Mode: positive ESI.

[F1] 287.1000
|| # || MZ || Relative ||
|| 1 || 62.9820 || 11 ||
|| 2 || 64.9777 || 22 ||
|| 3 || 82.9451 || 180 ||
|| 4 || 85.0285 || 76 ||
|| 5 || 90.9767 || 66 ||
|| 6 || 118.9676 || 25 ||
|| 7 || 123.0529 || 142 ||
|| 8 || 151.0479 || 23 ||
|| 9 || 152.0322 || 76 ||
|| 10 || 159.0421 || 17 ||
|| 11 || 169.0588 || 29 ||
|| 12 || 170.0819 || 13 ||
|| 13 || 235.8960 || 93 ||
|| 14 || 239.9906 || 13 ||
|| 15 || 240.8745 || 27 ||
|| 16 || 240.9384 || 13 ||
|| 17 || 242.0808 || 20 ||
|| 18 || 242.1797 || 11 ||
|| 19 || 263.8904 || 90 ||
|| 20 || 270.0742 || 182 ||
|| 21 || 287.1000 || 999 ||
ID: Likely Phenylacetylglutamine, NC(=O)CCC(NC(=O)Cc1ccccc1)C(=O)O (C13H16N2O4, [M+Na]+). Likely class: Carboxylic acids and derivatives. A better scan would help confirm this. Observed at 461 s.
Chance of each structure for C13H16N2O4 [M+Na]+: Phenylacetylglutamine, NC(=O)CCC(NC(=O)Cc1ccccc1)C(=O)O, p=85%; not listed, p=15%
Peaks: 85.0285 = C4H5O2+; 123.0529 = C4H8N2NaO+; 151.0479 = C5H8N2NaO2+; 152.0322 = C5H7NNaO3+; 159.0421 = C8H8NaO2+; 169.0588 = C5H10N2NaO3+; 170.0819 = C8H12NO3+; 270.0742 = C13H13NNaO4+ (loss of NH3); 287.1000 = C13H16N2NaO4+ (precursor)

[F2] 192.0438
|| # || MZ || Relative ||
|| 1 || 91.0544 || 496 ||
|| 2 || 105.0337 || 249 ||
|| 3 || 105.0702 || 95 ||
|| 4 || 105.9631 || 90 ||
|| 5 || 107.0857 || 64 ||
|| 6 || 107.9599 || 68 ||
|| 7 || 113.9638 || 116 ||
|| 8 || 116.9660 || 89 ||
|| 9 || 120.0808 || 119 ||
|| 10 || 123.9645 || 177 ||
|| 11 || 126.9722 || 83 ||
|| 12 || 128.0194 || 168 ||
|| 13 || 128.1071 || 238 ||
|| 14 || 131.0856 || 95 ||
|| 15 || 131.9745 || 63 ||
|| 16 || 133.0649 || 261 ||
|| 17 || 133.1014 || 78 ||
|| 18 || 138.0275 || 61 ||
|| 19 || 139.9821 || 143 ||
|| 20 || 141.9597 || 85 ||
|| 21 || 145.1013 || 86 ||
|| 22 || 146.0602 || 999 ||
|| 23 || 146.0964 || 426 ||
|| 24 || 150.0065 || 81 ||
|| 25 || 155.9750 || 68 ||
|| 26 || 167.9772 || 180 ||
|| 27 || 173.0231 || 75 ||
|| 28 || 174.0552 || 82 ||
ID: Unknown. Observed at 475 s.

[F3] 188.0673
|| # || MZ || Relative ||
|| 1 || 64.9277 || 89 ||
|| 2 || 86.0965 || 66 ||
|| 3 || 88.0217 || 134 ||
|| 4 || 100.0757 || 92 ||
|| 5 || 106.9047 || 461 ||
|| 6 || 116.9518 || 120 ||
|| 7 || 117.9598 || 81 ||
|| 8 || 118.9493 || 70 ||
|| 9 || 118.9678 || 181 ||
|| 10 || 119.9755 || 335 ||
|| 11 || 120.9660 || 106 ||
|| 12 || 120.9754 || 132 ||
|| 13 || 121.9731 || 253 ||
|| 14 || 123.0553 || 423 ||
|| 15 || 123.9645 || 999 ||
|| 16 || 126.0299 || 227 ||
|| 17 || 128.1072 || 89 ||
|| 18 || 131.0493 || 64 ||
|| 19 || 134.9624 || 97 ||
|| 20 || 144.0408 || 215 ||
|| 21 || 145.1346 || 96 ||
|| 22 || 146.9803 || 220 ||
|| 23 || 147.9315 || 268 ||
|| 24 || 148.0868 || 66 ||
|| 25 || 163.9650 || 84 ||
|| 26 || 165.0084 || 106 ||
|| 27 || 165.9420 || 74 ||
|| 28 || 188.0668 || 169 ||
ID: Tentative composition C6H10N3O4+. Some main peaks are unassigned, so the spectrum may be mixed. Observed at 459 s.

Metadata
Sample origin: Homo sapiens
MS platform: Q Exactive
Sample: method: C18 positive ESI, Q Exactive; extract: methanol; clinical group: healthy; material: urine
Data set: Amerindians UrbanizationGradient
Repository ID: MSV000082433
